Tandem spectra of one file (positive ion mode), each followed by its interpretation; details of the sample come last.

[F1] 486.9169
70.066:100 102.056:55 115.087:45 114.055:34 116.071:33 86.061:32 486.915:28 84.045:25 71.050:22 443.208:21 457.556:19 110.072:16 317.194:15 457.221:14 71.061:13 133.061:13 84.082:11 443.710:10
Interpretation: By mass alone: 116.071 C5H10NO2+, 115.087 C5H11N2O+, 114.055 C5H8NO2+, 102.056 C4H8NO2+, 86.061 C4H8NO+, 84.082 C5H10N+, 84.045 C4H6NO+, 71.061 C3H7N2+, 71.050 C4H7O+, 70.066 C4H8N+. Possible markers: 84.045 (glutamate or glutamine fragment), 70.066 (proline immonium). RT = 6.8 min

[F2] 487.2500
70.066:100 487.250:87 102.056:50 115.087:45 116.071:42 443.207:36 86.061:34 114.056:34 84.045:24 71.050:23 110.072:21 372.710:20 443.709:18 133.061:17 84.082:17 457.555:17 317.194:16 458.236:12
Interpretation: By mass alone: 116.071 C5H10NO2+, 115.087 C5H11N2O+, 114.056 C5H8NO2+, 102.056 C4H8NO2+, 86.061 C4H8NO+, 84.082 C5H10N+, 84.045 C4H6NO+, 71.050 C4H7O+, 70.066 C4H8N+. Possible markers: 84.082 (lysine or pipecolate immonium), 84.045 (glutamate or glutamine fragment), 70.066 (proline immonium). RT = 6.8 min

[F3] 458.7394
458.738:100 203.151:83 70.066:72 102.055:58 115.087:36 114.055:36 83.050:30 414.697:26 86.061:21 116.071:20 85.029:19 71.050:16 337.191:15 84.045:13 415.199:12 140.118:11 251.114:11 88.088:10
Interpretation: By mass alone: 140.118 C7H14N3+, 116.071 C5H10NO2+, 115.087 C5H11N2O+, 114.055 C5H8NO2+, 102.055 C4H8NO2+, 88.088 C3H10N3+, 86.061 C4H8NO+, 85.029 C4H5O2+, 84.045 C4H6NO+, 83.050 C5H7O+, 71.050 C4H7O+, 70.066 C4H8N+. Possible markers: 84.045 (glutamate or glutamine fragment), 70.066 (proline immonium). RT = 6.8 min

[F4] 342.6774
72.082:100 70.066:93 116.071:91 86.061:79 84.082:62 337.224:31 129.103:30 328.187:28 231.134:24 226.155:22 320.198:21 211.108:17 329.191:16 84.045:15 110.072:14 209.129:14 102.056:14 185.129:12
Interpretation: By mass alone: 116.071 C5H10NO2+, 102.056 C4H8NO2+, 86.061 C4H8NO+, 84.082 C5H10N+, 84.045 C4H6NO+, 72.082 C4H10N+, 70.066 C4H8N+. Possible markers: 84.082 (lysine or pipecolate immonium), 84.045 (glutamate or glutamine fragment), 70.066 (proline immonium). RT = 6.9 min

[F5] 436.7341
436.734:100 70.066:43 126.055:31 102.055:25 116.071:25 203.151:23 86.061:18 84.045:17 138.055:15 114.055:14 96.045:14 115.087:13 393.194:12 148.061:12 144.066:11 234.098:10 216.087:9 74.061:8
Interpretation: By mass alone: 144.066 C6H10NO3+, 116.071 C5H10NO2+, 115.087 C5H11N2O+, 114.055 C5H8NO2+, 102.055 C4H8NO2+, 96.045 C5H6NO+, 86.061 C4H8NO+, 84.045 C4H6NO+, 74.061 C3H8NO+, 70.066 C4H8N+. Possible markers: 84.045 (glutamate or glutamine fragment), 70.066 (proline immonium). RT = 6.8 min

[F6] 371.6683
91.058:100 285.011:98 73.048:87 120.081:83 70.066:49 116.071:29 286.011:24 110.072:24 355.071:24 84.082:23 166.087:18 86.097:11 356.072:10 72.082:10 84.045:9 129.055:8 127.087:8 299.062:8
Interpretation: By mass alone: 120.081 C8H10N+, 116.071 C5H10NO2+, 86.097 C5H12N+, 84.082 C5H10N+, 84.045 C4H6NO+, 72.082 C4H10N+, 70.066 C4H8N+. Possible markers: 120.081 (phenylalanine immonium), 84.082 (lysine or pipecolate immonium), 70.066 (proline immonium). RT = 7.0 min

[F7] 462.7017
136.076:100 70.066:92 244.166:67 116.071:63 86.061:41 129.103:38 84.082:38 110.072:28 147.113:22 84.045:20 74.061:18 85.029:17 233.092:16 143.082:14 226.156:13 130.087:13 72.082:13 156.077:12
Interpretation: By mass alone: 156.077 C6H10N3O2+, 147.113 C6H15N2O2+, 143.082 C6H11N2O2+, 116.071 C5H10NO2+, 86.061 C4H8NO+, 85.029 C4H5O2+, 84.082 C5H10N+, 84.045 C4H6NO+, 74.061 C3H8NO+, 72.082 C4H10N+, 70.066 C4H8N+. Possible markers: 84.082 (lysine or pipecolate immonium), 84.045 (glutamate or glutamine fragment), 70.066 (proline immonium). RT = 6.8 min

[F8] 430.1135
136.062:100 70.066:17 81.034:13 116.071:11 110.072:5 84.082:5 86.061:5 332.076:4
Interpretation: Ion formula probably C15H21N5O8P+. (p = 0.70). RT = 7.0 min.
Assigned peaks: 70.066 = C4H8N+; 81.034 = C5H5O+; 84.082 = C5H10N+; 86.061 = C4H8NO+; 110.072 = C5H8N3+; 116.071 = C5H10NO2+; 136.062 = C5H6N5+; 332.076 = C10H15N5O6P+ (loss of C5H6O2)

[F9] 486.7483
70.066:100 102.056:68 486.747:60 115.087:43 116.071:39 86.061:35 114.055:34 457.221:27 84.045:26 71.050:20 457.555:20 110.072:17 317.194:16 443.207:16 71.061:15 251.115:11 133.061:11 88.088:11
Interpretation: By mass alone: 116.071 C5H10NO2+, 115.087 C5H11N2O+, 114.055 C5H8NO2+, 102.056 C4H8NO2+, 88.088 C3H10N3+, 86.061 C4H8NO+, 84.045 C4H6NO+, 71.061 C3H7N2+, 71.050 C4H7O+, 70.066 C4H8N+. Possible markers: 84.045 (glutamate or glutamine fragment), 70.066 (proline immonium). RT = 6.8 min

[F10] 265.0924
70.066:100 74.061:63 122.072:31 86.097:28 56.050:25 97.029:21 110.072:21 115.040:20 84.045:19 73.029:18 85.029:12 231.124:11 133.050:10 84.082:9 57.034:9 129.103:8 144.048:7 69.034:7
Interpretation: Neutral losses: C5H8O4 to 133.050, C6H12O6 to 85.029. By mass alone: 115.040 C5H7O3+, 97.029 C5H5O2+, 86.097 C5H12N+, 85.029 C4H5O2+, 84.082 C5H10N+, 84.045 C4H6NO+, 74.061 C3H8NO+, 73.029 C3H5O2+, 70.066 C4H8N+, 69.034 C4H5O+, 57.034 C3H5O+, 56.050 C3H6N+. Possible markers: 86.097 (leucine or isoleucine immonium), 84.045 (glutamate or glutamine fragment), 70.066 (proline immonium). RT = 6.8 min

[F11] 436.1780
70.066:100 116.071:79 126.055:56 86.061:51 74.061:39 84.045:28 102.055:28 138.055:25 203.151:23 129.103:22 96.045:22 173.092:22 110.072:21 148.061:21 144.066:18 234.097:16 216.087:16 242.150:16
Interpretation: By mass alone: 173.092 C7H13N2O3+, 144.066 C6H10NO3+, 116.071 C5H10NO2+, 102.055 C4H8NO2+, 96.045 C5H6NO+, 86.061 C4H8NO+, 84.045 C4H6NO+, 74.061 C3H8NO+, 70.066 C4H8N+. Possible markers: 84.045 (glutamate or glutamine fragment), 70.066 (proline immonium). RT = 6.8 min

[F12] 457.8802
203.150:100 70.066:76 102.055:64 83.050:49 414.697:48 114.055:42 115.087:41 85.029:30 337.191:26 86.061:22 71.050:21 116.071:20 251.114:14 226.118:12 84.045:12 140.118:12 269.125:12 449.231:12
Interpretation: By mass alone: 140.118 C7H14N3+, 116.071 C5H10NO2+, 115.087 C5H11N2O+, 114.055 C5H8NO2+, 102.055 C4H8NO2+, 86.061 C4H8NO+, 85.029 C4H5O2+, 84.045 C4H6NO+, 83.050 C5H7O+, 71.050 C4H7O+, 70.066 C4H8N+. Possible markers: 70.066 (proline immonium). RT = 6.8 min

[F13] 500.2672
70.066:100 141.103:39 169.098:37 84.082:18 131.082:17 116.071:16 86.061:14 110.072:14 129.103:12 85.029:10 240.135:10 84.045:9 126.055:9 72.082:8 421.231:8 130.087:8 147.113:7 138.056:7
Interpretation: By mass alone: 147.113 C6H15N2O2+, 131.082 C5H11N2O2+, 116.071 C5H10NO2+, 86.061 C4H8NO+, 85.029 C4H5O2+, 84.082 C5H10N+, 84.045 C4H6NO+, 72.082 C4H10N+, 70.066 C4H8N+. Possible markers: 84.082 (lysine or pipecolate immonium), 70.066 (proline immonium). RT = 6.7 min

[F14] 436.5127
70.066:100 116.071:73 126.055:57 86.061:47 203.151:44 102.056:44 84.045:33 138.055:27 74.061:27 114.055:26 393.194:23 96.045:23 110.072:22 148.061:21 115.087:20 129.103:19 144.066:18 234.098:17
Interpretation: By mass alone: 144.066 C6H10NO3+, 116.071 C5H10NO2+, 115.087 C5H11N2O+, 114.055 C5H8NO2+, 102.056 C4H8NO2+, 96.045 C5H6NO+, 86.061 C4H8NO+, 84.045 C4H6NO+, 74.061 C3H8NO+, 70.066 C4H8N+. Possible markers: 84.045 (glutamate or glutamine fragment), 70.066 (proline immonium). RT = 6.8 min

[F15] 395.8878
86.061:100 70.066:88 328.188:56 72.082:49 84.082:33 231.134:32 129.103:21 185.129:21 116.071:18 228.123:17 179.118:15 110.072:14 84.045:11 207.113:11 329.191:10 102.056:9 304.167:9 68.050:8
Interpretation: By mass alone: 116.071 C5H10NO2+, 102.056 C4H8NO2+, 86.061 C4H8NO+, 84.082 C5H10N+, 84.045 C4H6NO+, 72.082 C4H10N+, 70.066 C4H8N+, 68.050 C4H6N+. Possible markers: 84.082 (lysine or pipecolate immonium), 70.066 (proline immonium). RT = 6.8 min

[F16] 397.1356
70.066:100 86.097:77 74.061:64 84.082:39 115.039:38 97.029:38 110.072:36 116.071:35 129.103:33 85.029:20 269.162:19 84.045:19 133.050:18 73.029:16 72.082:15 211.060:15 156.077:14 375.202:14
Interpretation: Neutral losses: C12H20O10 to 73.029. By mass alone: 156.077 C6H10N3O2+, 116.071 C5H10NO2+, 115.039 C5H7O3+, 97.029 C5H5O2+, 86.097 C5H12N+, 85.029 C4H5O2+, 84.082 C5H10N+, 84.045 C4H6NO+, 74.061 C3H8NO+, 73.029 C3H5O2+, 72.082 C4H10N+, 70.066 C4H8N+. Possible markers: 86.097 (leucine or isoleucine immonium), 84.082 (lysine or pipecolate immonium), 84.045 (glutamate or glutamine fragment). Formula candidates: C16H21N4O8+ (score 0.29, explains 97%). RT = 6.9 min

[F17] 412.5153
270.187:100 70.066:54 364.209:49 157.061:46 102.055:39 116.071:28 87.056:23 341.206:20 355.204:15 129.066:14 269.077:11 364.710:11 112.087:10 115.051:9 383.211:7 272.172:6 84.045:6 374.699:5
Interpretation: By mass alone: 157.061 C6H9N2O3+, 129.066 C5H9N2O2+, 116.071 C5H10NO2+, 115.051 C4H7N2O2+, 102.055 C4H8NO2+, 87.056 C3H7N2O+, 84.045 C4H6NO+, 70.066 C4H8N+. Possible markers: 70.066 (proline immonium). RT = 6.8 min

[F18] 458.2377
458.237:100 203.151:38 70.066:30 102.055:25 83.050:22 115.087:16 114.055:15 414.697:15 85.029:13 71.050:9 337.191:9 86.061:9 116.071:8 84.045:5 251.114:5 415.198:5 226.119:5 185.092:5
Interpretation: By mass alone: 116.071 C5H10NO2+, 115.087 C5H11N2O+, 114.055 C5H8NO2+, 102.055 C4H8NO2+, 86.061 C4H8NO+, 85.029 C4H5O2+, 84.045 C4H6NO+, 83.050 C5H7O+, 71.050 C4H7O+, 70.066 C4H8N+. Possible markers: 70.066 (proline immonium). RT = 6.8 min

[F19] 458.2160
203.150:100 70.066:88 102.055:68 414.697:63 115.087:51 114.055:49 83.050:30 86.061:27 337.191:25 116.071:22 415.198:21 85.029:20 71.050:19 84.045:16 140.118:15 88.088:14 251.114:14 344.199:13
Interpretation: By mass alone: 140.118 C7H14N3+, 116.071 C5H10NO2+, 115.087 C5H11N2O+, 114.055 C5H8NO2+, 102.055 C4H8NO2+, 88.088 C3H10N3+, 86.061 C4H8NO+, 85.029 C4H5O2+, 84.045 C4H6NO+, 83.050 C5H7O+, 71.050 C4H7O+, 70.066 C4H8N+. Possible markers: 84.045 (glutamate or glutamine fragment), 70.066 (proline immonium). RT = 6.8 min

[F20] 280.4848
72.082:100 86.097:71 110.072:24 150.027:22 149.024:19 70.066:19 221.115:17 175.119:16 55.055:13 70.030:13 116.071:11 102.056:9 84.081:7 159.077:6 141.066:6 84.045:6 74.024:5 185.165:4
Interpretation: By mass alone: 72.082 C4H10N+, 70.066 C4H8N+, 70.030 C3H4NO+, 55.055 C4H7+. Possible markers: 70.066 (proline immonium). RT = 6.6 min

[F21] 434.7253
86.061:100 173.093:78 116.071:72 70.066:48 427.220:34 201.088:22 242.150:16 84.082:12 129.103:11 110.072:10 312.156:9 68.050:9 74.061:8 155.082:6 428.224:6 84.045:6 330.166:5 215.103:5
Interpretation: By mass alone: 173.093 C7H13N2O3+, 116.071 C5H10NO2+, 86.061 C4H8NO+, 84.082 C5H10N+, 84.045 C4H6NO+, 74.061 C3H8NO+, 70.066 C4H8N+, 68.050 C4H6N+. Possible markers: 70.066 (proline immonium). RT = 6.8 min

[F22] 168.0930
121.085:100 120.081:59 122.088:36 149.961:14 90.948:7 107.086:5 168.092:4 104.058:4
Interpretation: By mass alone: 107.086 C8H11+. RT = 7.1 min

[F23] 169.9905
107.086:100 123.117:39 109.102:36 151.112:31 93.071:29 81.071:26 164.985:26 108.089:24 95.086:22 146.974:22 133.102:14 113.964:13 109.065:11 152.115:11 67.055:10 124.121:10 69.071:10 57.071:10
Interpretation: Unassigned. RT = 6.6 min

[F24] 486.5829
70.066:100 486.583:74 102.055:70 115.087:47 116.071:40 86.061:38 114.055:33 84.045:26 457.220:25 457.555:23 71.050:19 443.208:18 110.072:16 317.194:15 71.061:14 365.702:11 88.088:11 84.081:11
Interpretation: By mass alone: 116.071 C5H10NO2+, 115.087 C5H11N2O+, 114.055 C5H8NO2+, 102.055 C4H8NO2+, 88.088 C3H10N3+, 86.061 C4H8NO+, 84.081 C5H10N+, 84.045 C4H6NO+, 71.061 C3H7N2+, 71.050 C4H7O+, 70.066 C4H8N+. Possible markers: 84.045 (glutamate or glutamine fragment), 70.066 (proline immonium). RT = 6.8 min

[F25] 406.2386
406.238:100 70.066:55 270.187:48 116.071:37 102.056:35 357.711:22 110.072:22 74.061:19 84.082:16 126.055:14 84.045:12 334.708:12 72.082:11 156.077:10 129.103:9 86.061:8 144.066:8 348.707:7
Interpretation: By mass alone: 156.077 C6H10N3O2+, 144.066 C6H10NO3+, 116.071 C5H10NO2+, 102.056 C4H8NO2+, 86.061 C4H8NO+, 84.082 C5H10N+, 84.045 C4H6NO+, 74.061 C3H8NO+, 72.082 C4H10N+, 70.066 C4H8N+. Possible markers: 84.082 (lysine or pipecolate immonium), 84.045 (glutamate or glutamine fragment), 70.066 (proline immonium). RT = 6.9 min

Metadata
Species: Mus musculus
Instrument: Q-Exactive
Study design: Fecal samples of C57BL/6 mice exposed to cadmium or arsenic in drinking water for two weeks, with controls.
Medium: drinking water
Time: 2 weeks exposure
Method: nanoLC Q-Exactive positive DDA
Strain: C57BL/6
Material: feces
Project: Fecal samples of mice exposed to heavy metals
